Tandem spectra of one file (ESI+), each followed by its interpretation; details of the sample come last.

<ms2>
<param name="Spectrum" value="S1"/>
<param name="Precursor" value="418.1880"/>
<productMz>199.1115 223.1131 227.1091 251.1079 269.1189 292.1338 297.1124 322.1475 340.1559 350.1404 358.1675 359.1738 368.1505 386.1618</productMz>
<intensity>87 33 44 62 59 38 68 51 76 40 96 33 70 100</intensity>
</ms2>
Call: Ion formula probably C22H28NO7+. It comes off at 357 s.

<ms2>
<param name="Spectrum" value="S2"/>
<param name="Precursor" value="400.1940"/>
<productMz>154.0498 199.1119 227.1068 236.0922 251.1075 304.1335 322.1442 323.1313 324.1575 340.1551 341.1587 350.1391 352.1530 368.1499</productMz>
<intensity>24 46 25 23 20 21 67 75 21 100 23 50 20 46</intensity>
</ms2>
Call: Reads as calcium adduct ion (CaC17H32N2O6+). It comes off at 363 s.

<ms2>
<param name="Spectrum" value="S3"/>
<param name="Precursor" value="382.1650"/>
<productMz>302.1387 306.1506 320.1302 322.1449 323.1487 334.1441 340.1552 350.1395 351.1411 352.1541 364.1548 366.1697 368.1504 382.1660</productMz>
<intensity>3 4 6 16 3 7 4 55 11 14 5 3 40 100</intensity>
<annotation>"C17H20NO4+ (loss of C5H4O)" "" "" "" "" "C21H20NO3+ (loss of CH4O2)" "C20H22NO4+ (loss of C2H2O)" "C21H20NO4+ (loss of CH4O)" "" "C21H22NO4+ (loss of CH2O)" "C22H22NO4+ (loss of H2O)" "" "" "C22H24NO5+ (precursor)"</annotation>
</ms2>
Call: Ion formula probably C22H24NO5+. It comes off at 363 s.

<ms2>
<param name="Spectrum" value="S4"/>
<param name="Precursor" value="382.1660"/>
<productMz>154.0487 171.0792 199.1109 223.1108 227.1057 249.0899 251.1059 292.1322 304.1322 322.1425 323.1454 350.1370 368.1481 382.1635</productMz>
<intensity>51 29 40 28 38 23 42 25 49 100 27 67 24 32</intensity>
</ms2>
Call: Ion formula probably C22H24NO5+. It comes off at 369 s.

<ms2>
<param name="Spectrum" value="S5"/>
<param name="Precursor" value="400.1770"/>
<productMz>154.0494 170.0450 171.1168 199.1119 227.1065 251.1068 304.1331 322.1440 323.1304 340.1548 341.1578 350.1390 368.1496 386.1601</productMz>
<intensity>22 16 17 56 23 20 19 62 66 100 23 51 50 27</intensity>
<annotation>"C7H8NO3+" "C7H8NO4+" "C13H15+" "C14H15O+" "C15H15O2+ (loss of C7H11NO4)" "C17H15O2+ (loss of C5H11NO4)" "C20H18NO2+ (loss of C2H8O4)" "C20H20NO3+ (loss of C2H6O3)" "" "C20H22NO4+ (loss of C2H4O2)" "" "C21H20NO4+ (loss of CH6O2)" "C21H22NO5+ (loss of CH4O)" "C21H24NO6+ (loss of CH2)"</annotation>
</ms2>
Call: Ion formula probably C22H26NO6+. It comes off at 371 s.

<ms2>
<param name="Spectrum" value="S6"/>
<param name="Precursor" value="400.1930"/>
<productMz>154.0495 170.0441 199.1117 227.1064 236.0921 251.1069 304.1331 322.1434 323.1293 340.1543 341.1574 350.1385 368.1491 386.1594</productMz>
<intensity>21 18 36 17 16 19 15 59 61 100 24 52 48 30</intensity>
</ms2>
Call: Reads as calcium adduct ion (CaC17H32N2O6+). It comes off at 372 s.

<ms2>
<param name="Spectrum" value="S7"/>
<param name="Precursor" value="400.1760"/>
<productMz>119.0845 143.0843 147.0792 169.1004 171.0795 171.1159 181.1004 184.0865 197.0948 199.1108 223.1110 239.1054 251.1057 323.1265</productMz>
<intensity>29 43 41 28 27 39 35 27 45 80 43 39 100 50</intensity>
<annotation>"" "" "" "C13H13+" "C12H11O+" "C13H15+" "C14H13+" "" "" "C14H15O+" "C16H15O+ (loss of C6H11NO5)" "" "C17H15O2+ (loss of C5H11NO4)" ""</annotation>
</ms2>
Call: Ion formula probably C22H26NO6+. It comes off at 372 s.

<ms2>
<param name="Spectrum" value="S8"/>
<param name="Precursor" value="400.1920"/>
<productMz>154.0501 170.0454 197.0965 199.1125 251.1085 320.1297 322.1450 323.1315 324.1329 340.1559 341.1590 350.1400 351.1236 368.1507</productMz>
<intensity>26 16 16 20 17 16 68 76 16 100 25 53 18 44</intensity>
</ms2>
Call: Reads as calcium adduct ion (CaC17H32N2O6+). It comes off at 377 s.

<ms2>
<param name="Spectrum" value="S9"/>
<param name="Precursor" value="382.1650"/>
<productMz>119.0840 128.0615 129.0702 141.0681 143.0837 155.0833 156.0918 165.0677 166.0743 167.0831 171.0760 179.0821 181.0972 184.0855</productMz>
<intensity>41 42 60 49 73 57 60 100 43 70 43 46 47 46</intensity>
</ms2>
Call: Ion formula probably C22H24NO5+. This ion alone may not settle the call. Some main peaks are unassigned, so the spectrum may be mixed. It comes off at 379 s.

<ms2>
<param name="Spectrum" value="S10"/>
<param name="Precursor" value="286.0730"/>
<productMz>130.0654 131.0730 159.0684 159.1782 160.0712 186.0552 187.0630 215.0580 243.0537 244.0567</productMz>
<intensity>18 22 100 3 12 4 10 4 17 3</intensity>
<annotation>"C9H8N+ (loss of C6H4O5)" "C9H9N+•" "C10H9NO+•" "" "" "" "C11H9NO2+•" "" "" ""</annotation>
</ms2>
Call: C15H12NO5+; most likely C15H11NO5 as [M+H]+. No structure assigned. This scan alone may not settle the call. It comes off at 382 s.

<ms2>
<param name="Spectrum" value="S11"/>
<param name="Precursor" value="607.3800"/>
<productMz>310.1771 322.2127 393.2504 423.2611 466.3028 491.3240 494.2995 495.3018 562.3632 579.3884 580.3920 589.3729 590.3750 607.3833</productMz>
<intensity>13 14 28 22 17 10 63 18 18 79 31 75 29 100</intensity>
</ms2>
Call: C30H51N6O7+; most likely C30H50N6O7 as [M+H]+. No structure assigned. It comes off at 383 s.

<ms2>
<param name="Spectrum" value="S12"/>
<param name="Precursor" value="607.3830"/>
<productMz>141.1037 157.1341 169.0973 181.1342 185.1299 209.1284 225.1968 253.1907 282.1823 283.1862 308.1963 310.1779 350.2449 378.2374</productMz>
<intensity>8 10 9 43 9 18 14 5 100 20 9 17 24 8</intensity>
<annotation>"" "C8H17N2O+" "C8H13N2O2+" "C10H17N2O+" "" "C11H17N2O2+" "C13H25N2O+" "C14H25N2O2+" "C16H26O4+•" "" "C16H26N3O3+" "" "C21H34O4+•" ""</annotation>
</ms2>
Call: [M+H]+ of C30H50N6O7; a weak lead is fusahexin, CC(C)CC1NC(=O)C(C)NC(=O)C(CC(C)C)NC(=O)C(CC(C)C)NC(=O)C2CCC3OC(C)C(NC1=O)C(=O)N32 or something close to it. Likely class: Carboxylic acids and derivatives. It comes off at 384 s.
Candidates for C30H50N6O7 [M+H]+, with the chance of each: fusahexin, CC(C)CC1NC(=O)C(C)NC(=O)C(CC(C)C)NC(=O)C(CC(C)C)NC(=O)C2CCC3OC(C)C(NC1=O)C(=O)N32 0.39 | not listed 0.61

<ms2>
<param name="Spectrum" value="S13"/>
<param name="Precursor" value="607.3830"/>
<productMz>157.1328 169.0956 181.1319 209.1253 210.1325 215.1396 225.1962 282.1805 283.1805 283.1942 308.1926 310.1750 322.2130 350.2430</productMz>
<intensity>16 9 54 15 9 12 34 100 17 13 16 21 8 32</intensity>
<annotation>"C8H17N2O+" "" "C8H15N5+•" "C6H17N4O4+" "" "C10H19N2O3+" "C13H25N2O+" "C14H24N3O3+" "C18H23N2O+" "" "C11H26N5O5+" "C13H22N6O3+•" "C17H28N3O3+" "C19H32N3O3+"</annotation>
</ms2>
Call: [M+H]+ of C30H50N6O7; a weak lead is fusahexin, CC(C)CC1NC(=O)C(C)NC(=O)C(CC(C)C)NC(=O)C(CC(C)C)NC(=O)C2CCC3OC(C)C(NC1=O)C(=O)N32 or something close to it. It comes off at 385 s.
Candidates for C30H50N6O7 [M+H]+, with the chance of each: fusahexin, CC(C)CC1NC(=O)C(C)NC(=O)C(CC(C)C)NC(=O)C(CC(C)C)NC(=O)C2CCC3OC(C)C(NC1=O)C(=O)N32 0.39 | not listed 0.61

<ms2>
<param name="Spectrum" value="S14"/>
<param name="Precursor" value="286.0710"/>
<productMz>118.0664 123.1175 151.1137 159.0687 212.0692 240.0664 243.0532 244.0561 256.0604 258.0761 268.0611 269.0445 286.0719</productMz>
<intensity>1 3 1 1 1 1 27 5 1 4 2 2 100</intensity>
<annotation>"" "" "" "" "" "C14H10NO3+ (loss of CH2O2)" "C13H9NO4+•" "" "C14H10NO4+ (loss of CH2O)" "C14H12NO4+ (loss of CO)" "C15H10NO4+ (loss of H2O)" "C15H9O5+ (loss of NH3)" "C15H12NO5+ (precursor)"</annotation>
</ms2>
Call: C15H12NO5+; most likely C15H11NO5 as [M+H]+. No structure assigned. It comes off at 385 s.

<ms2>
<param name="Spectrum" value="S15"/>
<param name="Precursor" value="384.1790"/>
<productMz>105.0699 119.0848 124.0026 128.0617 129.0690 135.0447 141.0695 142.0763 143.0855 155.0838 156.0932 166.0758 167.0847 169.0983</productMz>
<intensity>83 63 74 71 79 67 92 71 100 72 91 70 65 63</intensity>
<annotation>"C8H9+" "C9H11+" "" "C10H8+•" "C10H9+" "C8H7O2+" "C11H9+" "" "C11H11+" "" "C12H12+•" "" "C13H11+" ""</annotation>
</ms2>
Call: C22H26NO5+; most likely C22H25NO5 as [M+H]+. No structure assigned. This scan alone may not settle the call. It comes off at 386 s.

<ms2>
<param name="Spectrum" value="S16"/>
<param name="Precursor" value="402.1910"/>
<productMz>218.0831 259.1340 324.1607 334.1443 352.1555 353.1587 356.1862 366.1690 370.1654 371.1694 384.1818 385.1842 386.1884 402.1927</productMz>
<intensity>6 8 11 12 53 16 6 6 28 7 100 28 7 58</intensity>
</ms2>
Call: C22H28NO6+; most likely C22H27NO6 as [M+H]+. No structure assigned. It comes off at 386 s.

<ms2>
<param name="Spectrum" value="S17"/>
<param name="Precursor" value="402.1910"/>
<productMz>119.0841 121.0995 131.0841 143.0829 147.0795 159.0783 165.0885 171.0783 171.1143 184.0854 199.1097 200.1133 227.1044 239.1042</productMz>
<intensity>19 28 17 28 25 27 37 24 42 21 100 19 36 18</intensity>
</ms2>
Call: Ion formula C22H28NO6+; adduct and structure open. This scan alone may not settle the call. Some main peaks are unassigned, so the spectrum may be mixed. It comes off at 390 s.

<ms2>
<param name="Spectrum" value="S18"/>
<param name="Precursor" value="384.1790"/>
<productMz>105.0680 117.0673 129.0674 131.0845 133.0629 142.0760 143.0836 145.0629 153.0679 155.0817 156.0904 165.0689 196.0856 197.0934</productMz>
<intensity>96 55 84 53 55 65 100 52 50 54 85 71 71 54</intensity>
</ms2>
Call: Ion formula C22H26NO5+; adduct and structure open. This scan alone may not settle the call. Some main peaks are unassigned, so the spectrum may be mixed. It comes off at 391 s.

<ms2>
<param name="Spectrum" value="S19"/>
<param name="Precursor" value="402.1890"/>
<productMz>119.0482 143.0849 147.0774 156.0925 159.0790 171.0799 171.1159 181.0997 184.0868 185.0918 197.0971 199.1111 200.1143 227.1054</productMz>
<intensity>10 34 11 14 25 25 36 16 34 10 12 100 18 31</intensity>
<annotation>"C8H7O+" "C11H11+" "" "C12H12+•" "" "C12H11O+" "C13H15+" "" "" "" "" "C14H15O+" "" ""</annotation>
</ms2>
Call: Ion formula probably C22H28NO6+. It comes off at 399 s.

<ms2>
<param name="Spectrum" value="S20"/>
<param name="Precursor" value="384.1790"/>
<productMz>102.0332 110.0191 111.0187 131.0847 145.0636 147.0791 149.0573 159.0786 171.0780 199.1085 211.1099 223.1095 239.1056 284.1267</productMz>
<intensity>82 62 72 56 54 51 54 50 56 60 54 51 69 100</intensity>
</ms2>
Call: Ion formula C22H26NO5+; adduct and structure open. This scan alone may not settle the call. Some main peaks are unassigned, so the spectrum may be mixed. It comes off at 399 s.

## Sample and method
Source given for the study: Fungus from Brazilian amazon
Mass spectrometer: Xevo G2-S QTof
Method: Xevo G2-S QTof
Setting: Brazilian Amazon
Title: Metabolomic of Fungus from Brazilian amazon
Accession: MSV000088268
